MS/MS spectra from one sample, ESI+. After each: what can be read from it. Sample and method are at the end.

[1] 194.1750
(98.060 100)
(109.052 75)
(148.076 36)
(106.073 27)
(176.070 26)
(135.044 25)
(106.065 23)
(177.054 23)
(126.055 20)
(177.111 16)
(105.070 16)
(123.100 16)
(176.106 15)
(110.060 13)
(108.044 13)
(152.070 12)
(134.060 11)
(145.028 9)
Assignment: Formula: undetermined. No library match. RT 216 s.

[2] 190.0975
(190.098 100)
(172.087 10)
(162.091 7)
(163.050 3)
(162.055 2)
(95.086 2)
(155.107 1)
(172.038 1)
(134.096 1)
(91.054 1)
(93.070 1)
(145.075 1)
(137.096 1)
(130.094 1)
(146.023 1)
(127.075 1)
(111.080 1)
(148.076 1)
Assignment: The ion is C10H12N3O+. RT 235 s.

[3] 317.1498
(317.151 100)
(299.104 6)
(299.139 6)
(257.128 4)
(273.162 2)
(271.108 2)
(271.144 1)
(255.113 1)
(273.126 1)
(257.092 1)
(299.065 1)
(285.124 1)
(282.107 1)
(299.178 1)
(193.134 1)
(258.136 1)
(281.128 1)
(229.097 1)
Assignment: The ion is C17H21N2O4+. A better scan would help confirm this. RT 213 s.
Peaks: 193.134 C11H17N2O+ | 229.097 C13H13N2O2+ | 255.113 C15H15N2O2+ | 257.092 C14H13N2O3+ | 257.128 C15H17N2O2+ | 258.136 C15H18N2O2+• | 271.108 C15H15N2O3+ | 271.144 C16H19N2O2+ | 281.128 C17H17N2O2+ | 285.124 C16H17N2O3+ | 299.139 C17H19N2O3+ | 317.151 C17H21N2O4+ precursor

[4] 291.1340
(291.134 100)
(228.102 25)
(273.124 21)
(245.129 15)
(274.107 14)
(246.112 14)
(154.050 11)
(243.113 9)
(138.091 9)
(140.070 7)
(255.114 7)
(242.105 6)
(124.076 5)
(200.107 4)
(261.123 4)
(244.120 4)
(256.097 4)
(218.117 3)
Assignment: C15H19N2O4+; most likely C15H18N2O4 as [M+H]+. No structure assigned. RT 311 s.
Peaks: 124.076 C7H10NO+ | 138.091 C8H12NO+ | 140.070 C7H10NO2+ | 154.050 C7H8NO3+ | 200.107 C13H14NO+ | 218.117 C13H16NO2+ | 228.102 C14H14NO2+ | 242.105 C14H14N2O2+• | 243.113 C14H15N2O2+ | 244.120 C14H16N2O2+• | 246.112 C14H16NO3+ | 256.097 C15H14NO3+ | 261.123 C14H17N2O3+ | 273.124 C15H17N2O3+ | 274.107 C15H16NO4+ | 291.134 C15H19N2O4+ precursor

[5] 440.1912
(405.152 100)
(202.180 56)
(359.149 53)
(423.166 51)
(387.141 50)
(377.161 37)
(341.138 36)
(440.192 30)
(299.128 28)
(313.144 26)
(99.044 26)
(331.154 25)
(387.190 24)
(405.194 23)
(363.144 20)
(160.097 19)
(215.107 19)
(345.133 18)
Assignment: The ion is C21H30NO9+. RT 319 s.
Peaks: 99.044 C5H7O2+ | 160.097 C7H14NO3+ | 202.180 C11H24NO2+ | 215.107 C14H15O2+ | 299.128 C18H19O4+ | 313.144 C19H21O4+ | 331.154 C19H23O5+ | 341.138 C20H21O5+ | 345.133 C19H21O6+ | 359.149 C20H23O6+ | 363.144 C19H23O7+ | 387.190 C18H29NO8+• | 440.192 C21H30NO9+ precursor

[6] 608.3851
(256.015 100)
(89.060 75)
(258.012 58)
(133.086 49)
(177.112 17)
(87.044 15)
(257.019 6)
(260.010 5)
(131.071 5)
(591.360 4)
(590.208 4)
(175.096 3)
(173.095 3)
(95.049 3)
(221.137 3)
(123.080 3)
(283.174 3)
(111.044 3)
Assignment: The ion is C26H58NO14+. RT 278 s.

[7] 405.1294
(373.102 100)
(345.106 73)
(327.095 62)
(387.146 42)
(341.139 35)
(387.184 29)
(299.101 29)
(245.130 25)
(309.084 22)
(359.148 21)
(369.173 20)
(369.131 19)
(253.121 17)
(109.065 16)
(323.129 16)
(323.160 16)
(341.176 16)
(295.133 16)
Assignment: C19H21N2O8+; most likely C19H20N2O8 as [M+H]+. No structure assigned. A better scan would help confirm this. RT 309 s.
Peaks: 109.065 C7H9O+ | 299.101 C13H17NO7+• | 309.084 C14H15NO7+• | 327.095 C14H17NO8+• | 373.102 C18H17N2O7+

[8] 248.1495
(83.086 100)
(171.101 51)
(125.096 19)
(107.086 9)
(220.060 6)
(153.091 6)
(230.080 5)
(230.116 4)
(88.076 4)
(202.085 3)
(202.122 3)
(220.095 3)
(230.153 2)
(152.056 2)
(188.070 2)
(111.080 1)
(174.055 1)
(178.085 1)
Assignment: C11H22NO5+; most likely C11H18O5 as [M+NH4]+. No structure assigned. RT 302 s.
Peaks: 83.086 C6H11+ | 107.086 C8H11+ | 125.096 C8H13O+ | 153.091 C9H13O2+ | 171.101 C9H15O3+

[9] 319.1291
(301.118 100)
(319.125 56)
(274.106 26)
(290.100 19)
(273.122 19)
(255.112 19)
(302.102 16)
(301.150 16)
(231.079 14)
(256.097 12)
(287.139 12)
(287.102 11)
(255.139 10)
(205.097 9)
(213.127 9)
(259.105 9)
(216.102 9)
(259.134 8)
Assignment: Losses from the precursor: NH3 to 302.102, H2O to 301.118, CH4O to 287.102, CH2O2 + H2O to 255.112. Ranked ion formulas (unconfirmed): C16H19N2O5+, score 0.94. Top candidate: [M+H]+ of C16H18N2O5. Assuming C16H19N2O5+: main product ions: 302.102 C16H16NO5+, 301.118 C16H17N2O4+, 287.102 C15H15N2O4+, 256.097 C15H14NO3+, 255.112 C15H15N2O2+, 216.102 C13H14NO2+, 213.127 C15H17O+, 205.097 C11H13N2O2+. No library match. RT 316 s.

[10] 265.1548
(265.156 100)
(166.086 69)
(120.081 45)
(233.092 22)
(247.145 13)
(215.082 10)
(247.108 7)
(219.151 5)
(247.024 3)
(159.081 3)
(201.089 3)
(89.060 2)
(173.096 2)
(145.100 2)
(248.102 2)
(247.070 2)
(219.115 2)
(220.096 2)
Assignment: Losses from the precursor: H2O to 247.145. Small ions: 166.086 C9H12NO2+, 120.081 C8H10N+. Formula: undetermined. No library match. RT 215 s.

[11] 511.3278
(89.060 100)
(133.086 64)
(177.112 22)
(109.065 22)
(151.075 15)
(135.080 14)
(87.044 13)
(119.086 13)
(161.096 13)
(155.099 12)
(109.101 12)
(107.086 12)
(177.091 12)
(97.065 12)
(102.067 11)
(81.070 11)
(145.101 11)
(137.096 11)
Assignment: Small ions: 151.075 C9H11O2+, 145.101 C11H13+, 137.096 C9H13O+, 135.080 C9H11O+, 119.086 C9H11+, 109.101 C8H13+, 109.065 C7H9O+, 107.086 C8H11+, 97.065 C6H9O+, 89.060 C4H9O2+, 87.044 C4H7O2+, 81.070 C6H9+. Ranked ion formulas (unconfirmed): C28H47O8+, score 0.40. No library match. RT 335 s.

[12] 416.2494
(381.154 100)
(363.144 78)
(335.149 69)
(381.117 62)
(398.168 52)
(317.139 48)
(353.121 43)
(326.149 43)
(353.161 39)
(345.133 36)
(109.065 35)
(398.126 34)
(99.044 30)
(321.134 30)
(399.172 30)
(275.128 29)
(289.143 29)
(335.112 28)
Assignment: The ion is C17H38NO10+. A better scan would help confirm this. Much of the strong signal is not assigned to this ion. RT 282 s.

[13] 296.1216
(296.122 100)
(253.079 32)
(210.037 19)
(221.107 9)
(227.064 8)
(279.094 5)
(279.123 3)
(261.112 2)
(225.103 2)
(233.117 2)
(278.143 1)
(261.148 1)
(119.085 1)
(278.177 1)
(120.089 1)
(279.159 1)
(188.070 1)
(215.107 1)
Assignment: Likely c1ccc2c(c1)N=C(N1CCNCC1)c1ccccc1S2 (C17H17N3S, [M+H]+). RT 340 s.
Peaks: 119.085 C9H11+ | 210.037 C13H8NS+ from *C1=Nc2ccccc2Sc2ccccc21 | 221.107 C15H13N2+ | 227.064 C13H11N2S+ | 253.079 C15H13N2S+ | 279.094 C17H15N2S+ | 296.122 C17H18N3S+ precursor
Chance of each structure for C17H17N3S [M+H]+: c1ccc2c(c1)N=C(N1CCNCC1)c1ccccc1S2 0.79 | other 0.21

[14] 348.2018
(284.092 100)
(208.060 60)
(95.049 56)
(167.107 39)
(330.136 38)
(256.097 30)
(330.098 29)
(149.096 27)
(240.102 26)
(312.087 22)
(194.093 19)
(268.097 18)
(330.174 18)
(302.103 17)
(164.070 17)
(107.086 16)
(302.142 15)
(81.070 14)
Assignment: Ion formula probably C16H30NO7+. This spectrum alone may not be enough to confirm it. RT 256 s.

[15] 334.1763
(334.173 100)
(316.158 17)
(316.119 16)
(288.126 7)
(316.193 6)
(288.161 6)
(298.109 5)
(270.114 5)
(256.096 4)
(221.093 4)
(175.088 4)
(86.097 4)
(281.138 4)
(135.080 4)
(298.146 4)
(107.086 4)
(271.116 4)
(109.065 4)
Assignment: Small ions: 135.080 C9H11O+, 109.065 C7H9O+, 107.086 C8H11+, 86.097 C5H12N+. Formula: undetermined. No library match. RT 273 s.

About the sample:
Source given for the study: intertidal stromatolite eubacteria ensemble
Acquired on: Q Exactive
This injection: method: C18 reverse phase, positive ESI, Q Exactive; site: S3; setting: stromatolite barrage pool; material: pool water (dissolved organic matter)
Dataset: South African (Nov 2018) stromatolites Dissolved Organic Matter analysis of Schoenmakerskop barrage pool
